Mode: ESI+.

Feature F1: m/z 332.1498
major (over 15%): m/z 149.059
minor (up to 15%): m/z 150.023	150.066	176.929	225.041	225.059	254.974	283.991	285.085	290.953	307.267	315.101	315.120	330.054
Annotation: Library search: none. Ranked ion formulas (unconfirmed): C18H22NO5+ (30% of fragment height). Observed at 66 s.

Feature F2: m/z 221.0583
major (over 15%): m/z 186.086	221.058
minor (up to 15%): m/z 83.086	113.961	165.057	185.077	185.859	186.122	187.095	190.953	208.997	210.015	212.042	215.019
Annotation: Best ion formula, uncertain: C10H10ClN4+. This spectrum alone may not be enough to confirm it. Observed at 74 s.

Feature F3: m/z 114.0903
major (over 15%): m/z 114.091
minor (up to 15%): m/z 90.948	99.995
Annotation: Best ion formula, uncertain: C6H12NO+. May be an in-source fragment. Observed at 75 s.

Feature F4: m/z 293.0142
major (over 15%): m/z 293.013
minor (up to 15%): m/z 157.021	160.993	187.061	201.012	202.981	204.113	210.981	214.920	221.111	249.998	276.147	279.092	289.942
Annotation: Best ion formula, uncertain: C9H10N4NaO2S2+. Another ion of the same compound would help confirm this. Observed at 114 s.

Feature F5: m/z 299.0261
major (over 15%): m/z 120.044 [C7H6NO+]	184.005 [C7H6NO3S+]	299.025 [C10H11N4O3S2+ precursor]
minor (up to 15%): m/z 116.026	122.026	136.038 [C7H6NO2+]	148.047	149.055	185.001 [C6H5N2O3S+]	193.132	202.102	206.141	248.921	275.883
Annotation: C10H11N4O3S2+; most likely C10H10N4O3S2 as [M+H]+. No structure assigned. Class: Benzene and substituted derivatives. Observed at 123 s.
Candidates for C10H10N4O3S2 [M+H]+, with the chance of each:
- Cc1nnc(NS(=O)(=O)c2ccc(NC=O)cc2)s1 (in silico) (0.14)
- 4-[(5-methyl-1,3,4-thiadiazol-2-yl)sulfamoyl]benzamide, Cc1nnc(NS(=O)(=O)c2ccc(C(N)=O)cc2)s1 (0.03)
- none of these (0.83)

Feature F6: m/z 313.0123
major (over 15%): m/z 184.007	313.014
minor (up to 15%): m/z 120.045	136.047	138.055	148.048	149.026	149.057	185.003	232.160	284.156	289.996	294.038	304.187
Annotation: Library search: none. Ranked ion formulas (unconfirmed): C11H9N2O7S+ (45% of fragment height). Observed at 135 s.

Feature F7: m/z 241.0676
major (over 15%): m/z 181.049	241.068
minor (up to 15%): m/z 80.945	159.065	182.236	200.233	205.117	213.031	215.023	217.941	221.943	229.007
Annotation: Tentatively triacetin, CC(=O)OCC(COC(C)=O)OC(C)=O (C9H14O6, [M+Na]+). Observed at 144 s.

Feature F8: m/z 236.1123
major (over 15%): m/z 159.064 [C7H11O4+]
minor (up to 15%): m/z 85.946	99.980	117.053 [C5H9O3+]	140.984	158.063	159.040	160.071	168.920	170.967	189.005	219.016	220.087	229.926
Annotation: Best ion formula, uncertain: C9H18NO6+. Another ion of the same compound would help confirm this. Observed at 145 s.

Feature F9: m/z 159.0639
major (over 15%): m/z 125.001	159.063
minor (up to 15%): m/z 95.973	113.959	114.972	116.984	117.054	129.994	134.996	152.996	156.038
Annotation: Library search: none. Formula: undetermined. Neutral losses: C2H2O to 117.054. By mass alone: 117.054 C5H9O3+. Observed at 146 s.

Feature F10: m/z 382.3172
major (over 15%): m/z 156.138 [C9H18NO+]	183.149 [C10H19N2O+]	184.152
minor (up to 15%): m/z 183.110	200.176	247.070	259.015	293.193	296.801	313.216
Annotation: Best ion formula, uncertain: C20H40N5O2+. Another ion of the same compound would help confirm this. Observed at 173 s.

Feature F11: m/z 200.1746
major (over 15%): m/z 156.139	183.148 [C10H19N2O+]
minor (up to 15%): m/z 109.063	117.956	156.107	157.138	181.132	181.964	183.050	184.114	184.144	188.135
Annotation: Ion formula C10H22N3O+; adduct and structure open. A better scan would help confirm this. Observed at 174 s.
Candidates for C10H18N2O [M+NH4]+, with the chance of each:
- N-(1-cyano-2-methylpropyl)-2,2-dimethylpropanamide, CC(C)C(C#N)NC(=O)C(C)(C)C (0.14)
- N-(2-cyanobutan-2-yl)-2,2-dimethylpropanamide, CCC(C)(C#N)NC(=O)C(C)(C)C (0.09)
- N-(1-cyanobutyl)-2,2-dimethylpropanamide, CCCC(C#N)NC(=O)C(C)(C)C (0.06)
- N-(1-cyano-2-methylpropyl)-3-methylbutanamide, CC(C)CC(=O)NC(C#N)C(C)C (0.05)
- none of these (0.66)

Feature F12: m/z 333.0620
major (over 15%): m/z 149.060 [C9H9O2+]	333.064 [C12H14N4NaO4S+ precursor]
minor (up to 15%): m/z 89.059 [C4H9O2+]	141.954	200.048	211.991	247.068 [C10H12N2NaO4+]	251.048	261.024	281.072 [C11H13N4O3S+]	282.925	319.286	324.022	331.253
Annotation: Likely Sulfadimethoxine, COc1cc(NS(=O)(=O)c2ccc(N)cc2)nc(OC)n1 (C12H14N4O4S, [M+Na]+). Class: Benzene and substituted derivatives. Another ion of the same compound would help confirm this. Observed at 185 s.

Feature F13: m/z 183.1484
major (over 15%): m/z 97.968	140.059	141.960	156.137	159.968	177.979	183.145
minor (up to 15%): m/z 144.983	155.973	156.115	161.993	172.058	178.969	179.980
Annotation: Best ion formula, uncertain: C10H19N2O+. A better scan would help confirm this. Much of the strong signal is not assigned to this ion. Observed at 203 s.

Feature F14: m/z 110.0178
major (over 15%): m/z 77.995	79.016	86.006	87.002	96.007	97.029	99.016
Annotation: Probably not a sample metabolite as such: magnesium adduct ion, MgC2H7O2Na+. Observed at 215 s.

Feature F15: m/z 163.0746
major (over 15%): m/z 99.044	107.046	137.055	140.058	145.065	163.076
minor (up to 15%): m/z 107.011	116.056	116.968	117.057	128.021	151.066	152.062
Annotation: C10H11O2+; most likely C10H10O2 as [M+H]+. No structure assigned. Observed at 228 s.

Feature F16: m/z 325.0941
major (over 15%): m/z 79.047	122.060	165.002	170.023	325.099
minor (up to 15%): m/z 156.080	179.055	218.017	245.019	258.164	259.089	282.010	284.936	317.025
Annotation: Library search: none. Formula: undetermined. Observed at 242 s.

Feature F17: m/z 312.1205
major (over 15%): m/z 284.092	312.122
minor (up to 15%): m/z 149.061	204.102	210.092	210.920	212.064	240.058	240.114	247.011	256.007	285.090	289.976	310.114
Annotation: Best ion formula, uncertain: C18H18NO4+. Another ion of the same compound would help confirm this. Observed at 246 s.

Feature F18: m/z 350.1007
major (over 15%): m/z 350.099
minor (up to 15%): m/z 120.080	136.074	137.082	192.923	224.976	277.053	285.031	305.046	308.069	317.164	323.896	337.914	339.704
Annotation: Ion formula C18H17NNaO5+; adduct and structure open. Another ion of the same compound would help confirm this. Observed at 248 s.

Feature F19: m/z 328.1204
major (over 15%): m/z 198.091 [C13H12NO+]	282.075 [C16H12NO4+]	300.086 [C16H14NO5+]
minor (up to 15%): m/z 149.059 [C9H9O2+]	164.975	170.092	177.011	202.100	235.877	254.089	282.012	283.078	284.091 [C16H14NO4+]	326.302
Annotation: C18H18NO5+; most likely C18H17NO5 as [M+H]+. No structure assigned. Observed at 249 s.

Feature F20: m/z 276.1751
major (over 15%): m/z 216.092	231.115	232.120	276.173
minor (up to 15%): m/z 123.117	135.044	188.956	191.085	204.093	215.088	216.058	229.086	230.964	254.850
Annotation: Ion formula C20H22N+; adduct and structure open. Observed at 251 s.

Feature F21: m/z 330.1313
major (over 15%): m/z 282.076 [C16H12NO4+]	284.090 [C16H14NO4+]	300.085 [C16H14NO5+]	302.095
minor (up to 15%): m/z 149.063	168.075	228.103	241.072	258.075 [C14H12NO4+]	283.086	285.096	301.084	303.107	328.114
Annotation: C18H20NO5+; most likely C18H19NO5 as [M+H]+. No structure assigned. Observed at 254 s.

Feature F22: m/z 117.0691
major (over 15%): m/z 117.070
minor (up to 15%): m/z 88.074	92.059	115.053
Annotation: Best ion formula, uncertain: C9H9+. Observed at 257 s.

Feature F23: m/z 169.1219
major (over 15%): m/z 81.068 [C6H9+]	83.037	83.084 [C6H11+]	99.048	101.058 [C5H9O2+]	123.116 [C9H15+]	169.120 [C10H17O2+ precursor]
minor (up to 15%): m/z 84.956	95.035	99.087	107.959	126.043	150.945	153.066
Annotation: C10H17O2+; most likely C10H16O2 as [M+H]+. No structure assigned. Observed at 259 s.
Candidates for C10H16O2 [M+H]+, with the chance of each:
- Chrysanthemic acid, CC(C)=CC1C(C(=O)O)C1(C)C (0.19)
- 2-methyl-2-(3-methylcyclopent-2-en-1-yl)propanoic acid, CC1=CC(C(C)(C)C(=O)O)CC1 (0.04)
- 3-propylcyclohexene-1-carboxylic acid, CCCC1C=C(C(=O)O)CCC1 (0.03)
- none of these (0.74)

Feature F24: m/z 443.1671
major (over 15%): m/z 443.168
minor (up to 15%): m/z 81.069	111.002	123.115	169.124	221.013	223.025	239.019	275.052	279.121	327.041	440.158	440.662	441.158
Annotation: Best ion formula, uncertain: C22H28NaO8+. Observed at 260 s.

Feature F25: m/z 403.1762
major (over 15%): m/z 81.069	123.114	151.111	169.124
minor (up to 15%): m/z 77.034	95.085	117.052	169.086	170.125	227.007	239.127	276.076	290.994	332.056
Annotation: Best ion formula, uncertain: C22H27O7+. Observed at 261 s.

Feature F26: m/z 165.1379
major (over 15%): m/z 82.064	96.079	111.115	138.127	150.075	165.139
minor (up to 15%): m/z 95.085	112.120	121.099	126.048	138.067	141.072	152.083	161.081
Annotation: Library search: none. Ranked ion formulas (unconfirmed): C10H17N2+ (46% of fragment height). Neutral losses: HCN to 138.127. By mass alone: 138.127 C9H16N+, 111.115 C8H15+. Observed at 262 s.

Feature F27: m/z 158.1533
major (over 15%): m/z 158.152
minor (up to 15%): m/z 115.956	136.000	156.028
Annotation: Best ion formula, uncertain: C9H20NO+. Observed at 282 s.

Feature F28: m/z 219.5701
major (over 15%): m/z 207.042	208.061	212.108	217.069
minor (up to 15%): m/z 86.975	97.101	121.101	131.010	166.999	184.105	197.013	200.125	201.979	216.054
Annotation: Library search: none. Formula: undetermined. Observed at 301 s.

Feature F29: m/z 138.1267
major (over 15%): m/z 138.128 [C9H16N+ precursor]
minor (up to 15%): m/z 81.063	82.064 [C5H8N+]	83.086 [C6H11+]	84.078	93.070 [C7H9+]	95.084 [C7H11+]	96.081 [C6H10N+]	97.094	105.046	108.078	110.097 [C7H12N+]	111.100	121.097
Annotation: C9H16N+; most likely C9H15N as [M+H]+. No structure assigned. Observed at 306 s.

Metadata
Organism: Homo sapiens
Mass spectrometer: maXis
Run details: method: Bruker maXis Impact II, C18 reversed-phase LC-MS/MS; extract: ethyl acetate and methanol; clinical group: cystic fibrosis; material: sputum
Data set: Longitudinal CF Sputum Samples
